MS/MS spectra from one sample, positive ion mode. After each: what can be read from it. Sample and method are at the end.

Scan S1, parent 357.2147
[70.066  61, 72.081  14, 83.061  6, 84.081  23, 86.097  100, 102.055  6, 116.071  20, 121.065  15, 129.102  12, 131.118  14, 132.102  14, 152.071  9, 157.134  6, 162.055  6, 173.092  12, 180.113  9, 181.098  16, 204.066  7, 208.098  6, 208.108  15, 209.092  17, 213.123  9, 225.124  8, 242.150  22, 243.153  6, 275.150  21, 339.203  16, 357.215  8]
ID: Ion formula probably C16H29N4O5+. A better scan would help confirm this. (p = 0.73). RT 0.9 min.
Chance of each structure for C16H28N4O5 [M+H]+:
  0.17 Gln-Pro-Leu, CC(C)CC(NC(=O)C1CCCN1C(=O)C(N)CCC(N)=O)C(=O)O
  0.10 Gln-Pro-Ile, CCC(C)C(NC(=O)C1CCCN1C(=O)C(N)CCC(N)=O)C(=O)O
  0.73 not listed
Peak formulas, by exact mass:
  70.066 C4H8N+
  72.081 C4H10N+
  83.061 C4H7N2+
  84.081 C5H10N+
  86.097 C5H12N+
  102.055 C4H8NO2+
  116.071 C5H10NO2+
  121.065 C8H9O+
  129.102 C6H13N2O+
  131.118 C6H15N2O+
  132.102 C6H14NO2+
  152.071 C8H10NO2+
  157.134 C8H17N2O+
  162.055 C9H8NO2+
  173.092 C7H13N2O3+
  180.113 C9H14N3O+
  181.098 C9H13N2O2+
  208.098 C11H14NO3+
  208.108 C10H14N3O2+
  209.092 C10H13N2O3+
  213.123 C10H17N2O3+
  225.124 C11H17N2O3+
  242.150 C11H20N3O3+
  275.150 C14H19N4O2+ (C2H10O3 lost)
  339.203 C16H27N4O4+ (H2O lost)
  357.215 C16H29N4O5+ (precursor)

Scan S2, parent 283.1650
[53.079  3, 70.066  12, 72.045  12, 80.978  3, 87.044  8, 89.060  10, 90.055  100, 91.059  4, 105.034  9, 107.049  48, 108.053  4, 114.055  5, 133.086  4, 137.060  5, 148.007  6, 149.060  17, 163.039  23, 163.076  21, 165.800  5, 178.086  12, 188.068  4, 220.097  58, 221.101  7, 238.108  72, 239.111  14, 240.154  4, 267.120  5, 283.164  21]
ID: Neutral losses: C2H7N to 238.108. Small ions: 137.060 C8H9O2+, 114.055 C5H8NO2+, 107.049 C7H7O+, 90.055 C3H8NO2+, 89.060 C4H9O2+, 87.044 C4H7O2+, 72.045 C3H6NO+, 70.066 C4H8N+. Candidate ion formulas, none certain: C14H23N2O4+ (score 0.13, explains 79%). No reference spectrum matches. RT 1.8 min.

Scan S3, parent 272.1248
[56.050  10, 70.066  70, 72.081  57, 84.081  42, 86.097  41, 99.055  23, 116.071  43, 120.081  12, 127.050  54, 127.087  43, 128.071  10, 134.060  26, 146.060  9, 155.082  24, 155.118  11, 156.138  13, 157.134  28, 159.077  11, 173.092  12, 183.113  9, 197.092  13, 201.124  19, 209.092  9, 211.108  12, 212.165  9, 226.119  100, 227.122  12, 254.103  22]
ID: Ion formula C11H18N3O5+; adduct and structure open. A better scan would help confirm this. (p = 0.94). RT 0.5 min.
Peak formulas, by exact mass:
  56.050 C3H6N+
  70.066 C4H8N+
  72.081 C4H10N+
  84.081 C5H10N+
  86.097 C5H12N+
  99.055 C4H7N2O+
  116.071 C5H10NO2+
  120.081 C8H10N+
  127.050 C5H7N2O2+
  127.087 C6H11N2O+
  128.071 C6H10NO2+
  134.060 C8H8NO+
  146.060 C9H8NO+
  155.082 C7H11N2O2+
  155.118 C8H15N2O+
  156.138 C9H18NO+
  157.134 C8H17N2O+
  159.077 C6H11N2O3+
  173.092 C7H13N2O3+ (C4H5NO2 lost)
  183.113 C9H15N2O2+ (C2H3NO3 lost)
  197.092 C9H13N2O3+ (C2H5NO2 lost)
  201.124 C9H17N2O3+ (C2HNO2 lost)
  209.092 C10H13N2O3+ (CH5NO2 lost)
  211.108 C10H15N2O3+ (CH3NO2 lost)
  226.119 C10H16N3O3+ (CH2O2 lost)

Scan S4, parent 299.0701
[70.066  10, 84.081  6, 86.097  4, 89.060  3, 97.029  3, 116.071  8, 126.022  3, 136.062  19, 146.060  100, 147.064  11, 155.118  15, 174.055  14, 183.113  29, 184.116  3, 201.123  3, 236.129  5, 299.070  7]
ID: Candidate ion formulas, none certain: C12H15N2O5S+ (score 0.89, explains 69%). If right, neutral C12H14N2O5S, [M+H]+. Under C12H15N2O5S+: assigned ions: 183.113 C9H15N2O2+, 174.055 C10H8NO2+, 146.060 C9H8NO+, 116.071 C5H10NO2+, 84.081 C5H10N+, 70.066 C4H8N+. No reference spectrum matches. RT 1.0 min.

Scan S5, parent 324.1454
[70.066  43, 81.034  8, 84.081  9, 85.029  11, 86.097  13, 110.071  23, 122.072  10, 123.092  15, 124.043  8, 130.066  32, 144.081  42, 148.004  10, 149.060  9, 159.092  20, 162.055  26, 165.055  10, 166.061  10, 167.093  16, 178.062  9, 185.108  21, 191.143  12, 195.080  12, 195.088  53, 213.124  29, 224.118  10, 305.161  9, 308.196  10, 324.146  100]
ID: Neutral losses: C6H12O6 to 144.081. Small ions: 167.093 C7H11N4O+, 166.061 C7H8N3O2+, 159.092 C10H11N2+, 144.081 C10H10N+, 130.066 C9H8N+, 123.092 C7H11N2+, 122.072 C6H8N3+, 110.071 C5H8N3+, 86.097 C5H12N+, 85.029 C4H5O2+, 84.081 C5H10N+, 81.034 C5H5O+, 70.066 C4H8N+. Commonly read as 159.092 (tryptophan immonium), 130.066 (indole methylene), 110.071 (histidine immonium), though other structures fit. Formula: undetermined. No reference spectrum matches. RT 1.1 min.

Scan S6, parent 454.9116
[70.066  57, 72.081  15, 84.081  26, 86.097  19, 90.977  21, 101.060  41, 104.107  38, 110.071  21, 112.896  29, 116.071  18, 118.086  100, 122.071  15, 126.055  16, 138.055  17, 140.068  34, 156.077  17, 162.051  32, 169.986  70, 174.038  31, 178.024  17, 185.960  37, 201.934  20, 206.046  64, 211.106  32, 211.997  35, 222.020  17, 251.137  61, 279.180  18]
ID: Small ions: 156.077 C6H10N3O2+, 138.055 C7H8NO2+, 126.055 C6H8NO2+, 122.071 C6H8N3+, 118.086 C5H12NO2+, 116.071 C5H10NO2+, 110.071 C5H8N3+, 104.107 C5H14NO+, 101.060 C5H9O2+, 86.097 C5H12N+, 84.081 C5H10N+, 72.081 C4H10N+, 70.066 C4H8N+. Commonly read as 110.071 (histidine immonium), 104.107 (choline), 86.097 (leucine or isoleucine immonium), though other structures fit. Formula: undetermined. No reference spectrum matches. RT 0.2 min.

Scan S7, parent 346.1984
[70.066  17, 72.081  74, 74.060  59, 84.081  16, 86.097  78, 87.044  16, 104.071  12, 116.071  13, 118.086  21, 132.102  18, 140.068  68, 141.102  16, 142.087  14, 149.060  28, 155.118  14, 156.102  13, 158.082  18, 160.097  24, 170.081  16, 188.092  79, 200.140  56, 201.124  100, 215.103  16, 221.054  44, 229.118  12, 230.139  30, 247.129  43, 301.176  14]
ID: Likely formula C15H27N3O6 ([M+H]+, ion C15H28N3O6+). A better scan would help confirm this. (p = 0.86). RT 1.8 min.
Chance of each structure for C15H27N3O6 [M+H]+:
  0.15 Asp-Ile-Val, CCC(C)C(NC(=O)C(N)CC(=O)O)C(=O)NC(C(=O)O)C(C)C
  0.09 Asp-Leu-Val, CC(C)CC(NC(=O)C(N)CC(=O)O)C(=O)NC(C(=O)O)C(C)C
  0.05 Leu-Asp-Val, CC(C)CC(N)C(=O)NC(CC(=O)O)C(=O)NC(C(=O)O)C(C)C
  0.03 Val-Glu-Val, CC(C)C(N)C(=O)NC(CCC(=O)O)C(=O)NC(C(=O)O)C(C)C
  0.68 not listed
Peak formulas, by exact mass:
  70.066 C4H8N+
  72.081 C4H10N+
  74.060 C3H8NO+
  84.081 C5H10N+
  86.097 C5H12N+
  87.044 C4H7O2+
  104.071 C4H10NO2+
  116.071 C5H10NO2+
  118.086 C5H12NO2+
  132.102 C6H14NO2+
  141.102 C7H13N2O+
  142.087 C7H12NO2+
  149.060 C9H9O2+
  155.118 C8H15N2O+
  156.102 C8H14NO2+
  158.082 C7H12NO3+
  160.097 C7H14NO3+
  170.081 C8H12NO3+
  188.092 C8H14NO4+
  200.140 C9H18N3O2+
  201.124 C9H17N2O3+
  215.103 C9H15N2O4+
  229.118 C10H17N2O4+
  230.139 C11H20NO4+
  247.129 C10H19N2O5+ (C5H9NO lost)
  301.176 C14H25N2O5+ (CH3NO lost)

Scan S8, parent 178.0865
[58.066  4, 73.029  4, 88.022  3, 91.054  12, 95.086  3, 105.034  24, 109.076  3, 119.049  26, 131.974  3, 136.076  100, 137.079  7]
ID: Likely formula C10H11NO2 ([M+H]+, ion C10H12NO2+). (p = 0.71). RT 1.2 min.
Peak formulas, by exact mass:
  73.029 C3H5O2+
  91.054 C7H7+ (C3H5NO2 lost)
  105.034 C7H5O+ (C3H7NO lost)
  119.049 C8H7O+ (C2H5NO lost)
  136.076 C8H10NO+ (C2H2O lost)

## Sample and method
Organism or sample type: Mus musculus
MS platform: Q Exactive
Material: feces
Method: C18 positive mode DDA Q Exactive
Data set: Maternal Infant Mouse Antibiotics
Accession: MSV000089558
